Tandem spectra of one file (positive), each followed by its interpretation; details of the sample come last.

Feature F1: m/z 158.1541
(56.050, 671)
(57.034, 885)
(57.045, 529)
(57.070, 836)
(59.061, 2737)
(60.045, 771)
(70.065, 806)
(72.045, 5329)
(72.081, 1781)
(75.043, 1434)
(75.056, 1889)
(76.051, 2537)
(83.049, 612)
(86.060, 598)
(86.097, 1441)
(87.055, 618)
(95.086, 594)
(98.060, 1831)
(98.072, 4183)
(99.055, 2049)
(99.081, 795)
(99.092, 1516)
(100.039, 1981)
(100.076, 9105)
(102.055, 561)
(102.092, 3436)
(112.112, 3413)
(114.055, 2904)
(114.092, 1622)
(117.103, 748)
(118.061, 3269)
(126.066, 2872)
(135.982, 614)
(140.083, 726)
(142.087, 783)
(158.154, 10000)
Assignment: Ion formula C9H20NO+; adduct and structure open. Possibly formed in the source. It comes off at 5.9 min.

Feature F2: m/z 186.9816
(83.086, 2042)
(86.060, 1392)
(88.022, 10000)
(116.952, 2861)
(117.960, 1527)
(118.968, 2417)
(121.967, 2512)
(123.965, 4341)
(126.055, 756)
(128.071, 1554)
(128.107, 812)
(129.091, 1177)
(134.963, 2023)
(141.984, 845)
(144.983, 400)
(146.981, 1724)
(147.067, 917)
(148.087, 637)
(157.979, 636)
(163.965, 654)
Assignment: Reads as inorganic or metal-containing ion. This scan alone may not settle the call. It comes off at 5.9 min.

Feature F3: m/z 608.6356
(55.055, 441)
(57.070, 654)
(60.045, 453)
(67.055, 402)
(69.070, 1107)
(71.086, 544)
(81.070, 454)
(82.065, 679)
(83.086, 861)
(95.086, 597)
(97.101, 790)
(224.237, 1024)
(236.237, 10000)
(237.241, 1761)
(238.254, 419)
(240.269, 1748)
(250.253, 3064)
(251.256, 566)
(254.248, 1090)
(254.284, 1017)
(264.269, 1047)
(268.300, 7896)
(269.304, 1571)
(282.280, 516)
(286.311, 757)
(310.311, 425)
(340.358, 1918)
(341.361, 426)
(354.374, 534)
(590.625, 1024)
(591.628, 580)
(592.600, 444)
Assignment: Ion C40H82NO2+, likely [M+H]+ of C40H81NO2; structure open. This scan alone may not settle the call. It comes off at 5.9 min.
Ranked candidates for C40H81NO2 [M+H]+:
- N-[(2S,3R)-3-hydroxyoctadecan-2-yl]docosanamide, CCCCCCCCCCCCCCCCCCCCCC(=O)NC(C)C(O)CCCCCCCCCCCCCCC 0.28
- none of these 0.72
Assigned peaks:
- 590.625 C40H80NO+ loss of H2O
- 354.374 C23H48NO+
- 340.358 C22H46NO+
- 310.311 C20H40NO+
- 286.311 C18H40NO+
- 282.280 C18H36NO+
- 268.300 C18H38N+
- 264.269 C18H34N+
- 254.284 C17H36N+
- 254.248 C16H32NO+
- 250.253 C17H32N+
- 240.269 C16H34N+
- 238.254 C16H32N+
- 236.237 C16H30N+
- 224.237 C15H30N+
- 97.101 C7H13+
- 95.086 C7H11+
- 83.086 C6H11+
- 82.065 C5H8N+
- 81.070 C6H9+
- 71.086 C5H11+
- 69.070 C5H9+
- 67.055 C5H7+
- 60.045 C2H6NO+
- 57.070 C4H9+
- 55.055 C4H7+

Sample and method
Instrument: Q-Exactive
Run type: blank
Dataset: assorted dataset
